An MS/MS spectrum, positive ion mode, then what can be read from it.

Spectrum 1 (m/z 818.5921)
59.0616[44]
59.0725[51]
86.0970[82] = C5H12N+
184.0733[999] = C5H15NO4P+
342.3111[84]
617.4994[50]
633.5861[56]
674.3438[48]
800.5737[160]
818.5888[870] = C44H85NO10P+ (precursor)
Result: Probably PC 36:2;O2, C44H84NO10P, as [M+H]+. Estimated probability 0.71. Retention 299 s. Collision energy 20.

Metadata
Source given for the study: Mesocricetus auratus
Mass spectrometer: Agilent 6545 QTOF
Run details: chromatography: Reversed phase; Agilent InfinityLab Poroshell 120 EC-C18 (100 x 3mm,2.7um); material: Brain
Data set: Advanced Lipidomics Using UHPLC-ESI-QTOF-MS/MS Reveals Novel Lipids in Hibernating Syrian Hamsters
